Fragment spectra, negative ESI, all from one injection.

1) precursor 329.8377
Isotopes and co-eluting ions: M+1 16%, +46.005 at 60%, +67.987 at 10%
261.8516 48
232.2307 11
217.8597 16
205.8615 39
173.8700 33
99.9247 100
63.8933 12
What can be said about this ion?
Reads as inorganic or metal-containing ion. Eluted at 201 s. Energy setting: 40.

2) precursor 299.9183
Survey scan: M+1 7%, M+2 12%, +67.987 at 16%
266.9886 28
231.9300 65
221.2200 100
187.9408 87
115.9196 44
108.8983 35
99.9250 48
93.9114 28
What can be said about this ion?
Reads as inorganic or metal-containing ion. Eluted at 201 s. Energy setting: 40.

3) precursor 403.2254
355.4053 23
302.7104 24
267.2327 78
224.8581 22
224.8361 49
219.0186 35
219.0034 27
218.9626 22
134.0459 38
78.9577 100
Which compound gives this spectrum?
Composition C20H36O6P-; not identified further. A better scan would help confirm this. Some main peaks are unassigned, so the spectrum may be mixed. The spectrum may be mixed. Eluted at 201 s. Energy setting: 40.

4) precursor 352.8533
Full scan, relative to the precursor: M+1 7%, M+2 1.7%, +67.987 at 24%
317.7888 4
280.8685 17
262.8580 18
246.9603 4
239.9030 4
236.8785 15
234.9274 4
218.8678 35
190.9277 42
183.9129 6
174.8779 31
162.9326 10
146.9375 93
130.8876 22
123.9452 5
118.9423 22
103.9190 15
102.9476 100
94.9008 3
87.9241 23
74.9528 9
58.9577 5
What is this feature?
Reads as inorganic or metal-containing ion. Eluted at 201 s. Energy setting: 40.

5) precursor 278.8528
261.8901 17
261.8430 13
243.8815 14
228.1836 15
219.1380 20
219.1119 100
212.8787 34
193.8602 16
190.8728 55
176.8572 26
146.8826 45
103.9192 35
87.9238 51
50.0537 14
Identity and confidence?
Reads as inorganic or metal-containing ion. The spectrum may be mixed. Eluted at 201 s. Energy setting: 40.

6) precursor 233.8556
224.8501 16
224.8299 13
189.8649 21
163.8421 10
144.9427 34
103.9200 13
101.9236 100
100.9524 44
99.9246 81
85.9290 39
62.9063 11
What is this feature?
Reads as inorganic or metal-containing ion. The spectrum may be mixed. Eluted at 201 s. Energy setting: 40.

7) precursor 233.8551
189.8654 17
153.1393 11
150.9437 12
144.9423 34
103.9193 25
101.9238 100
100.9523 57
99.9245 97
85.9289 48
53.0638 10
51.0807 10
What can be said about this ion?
Reads as inorganic or metal-containing ion. The spectrum may be mixed. Eluted at 202 s. Energy setting: 40.

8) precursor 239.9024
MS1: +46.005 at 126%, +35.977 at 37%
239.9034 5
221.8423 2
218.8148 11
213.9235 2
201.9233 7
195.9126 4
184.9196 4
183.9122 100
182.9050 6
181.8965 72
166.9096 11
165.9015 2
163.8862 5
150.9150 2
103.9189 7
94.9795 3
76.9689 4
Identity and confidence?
Reads as inorganic or metal-containing ion. Eluted at 202 s. Energy setting: 40.

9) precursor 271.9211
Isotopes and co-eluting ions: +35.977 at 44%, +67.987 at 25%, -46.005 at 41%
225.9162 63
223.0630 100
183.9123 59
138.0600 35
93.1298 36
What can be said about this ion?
Reads as inorganic or metal-containing ion. A better scan would help confirm this. Eluted at 202 s. Energy setting: 40.

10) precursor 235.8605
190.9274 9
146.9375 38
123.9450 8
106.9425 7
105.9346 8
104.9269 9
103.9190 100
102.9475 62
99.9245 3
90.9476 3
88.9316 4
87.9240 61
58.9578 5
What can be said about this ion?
Reads as inorganic or metal-containing ion. The spectrum may be mixed. Eluted at 202 s. Energy setting: 40.

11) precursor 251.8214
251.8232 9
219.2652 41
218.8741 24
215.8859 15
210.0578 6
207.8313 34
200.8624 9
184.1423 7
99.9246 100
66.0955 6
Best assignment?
Reads as inorganic or metal-containing ion. The spectrum may be mixed. Eluted at 203 s. Energy setting: 40.

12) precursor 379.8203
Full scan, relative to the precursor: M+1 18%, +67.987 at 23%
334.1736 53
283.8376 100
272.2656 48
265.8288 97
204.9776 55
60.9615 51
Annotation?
Reads as inorganic or metal-containing ion. Eluted at 203 s. Energy setting: 40.

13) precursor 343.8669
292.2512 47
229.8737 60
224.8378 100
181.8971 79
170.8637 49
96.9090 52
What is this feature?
Reads as inorganic or metal-containing ion. The spectrum may be mixed. Eluted at 203 s. Energy setting: 40.

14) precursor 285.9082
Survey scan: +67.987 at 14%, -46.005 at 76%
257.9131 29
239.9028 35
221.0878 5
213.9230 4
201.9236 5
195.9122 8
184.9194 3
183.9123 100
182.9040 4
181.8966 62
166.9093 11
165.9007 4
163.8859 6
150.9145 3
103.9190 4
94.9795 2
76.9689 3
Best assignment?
Reads as inorganic or metal-containing ion. Eluted at 203 s. Energy setting: 40.

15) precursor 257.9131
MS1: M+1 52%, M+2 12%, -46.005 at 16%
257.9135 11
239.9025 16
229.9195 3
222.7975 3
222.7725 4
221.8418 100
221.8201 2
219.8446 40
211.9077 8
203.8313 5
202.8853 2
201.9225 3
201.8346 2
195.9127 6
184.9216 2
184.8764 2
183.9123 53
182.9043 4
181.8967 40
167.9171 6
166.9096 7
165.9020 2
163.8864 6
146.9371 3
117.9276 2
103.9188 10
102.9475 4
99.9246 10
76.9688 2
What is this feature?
Reads as inorganic or metal-containing ion. Eluted at 203 s. Energy setting: 40.

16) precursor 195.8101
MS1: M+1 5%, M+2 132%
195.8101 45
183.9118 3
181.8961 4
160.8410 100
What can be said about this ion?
Reads as inorganic or metal-containing ion. Eluted at 203 s. Energy setting: 40.

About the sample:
Organism: Edwardsiella tarda
MS platform: Agilent 6470A
This injection: treatment: exogenous L-arginine; time: 5 h; medium: M9 minimal medium; material: Bacterial cells; strain: ATCC 15947; sample source: Wild-type
Dataset: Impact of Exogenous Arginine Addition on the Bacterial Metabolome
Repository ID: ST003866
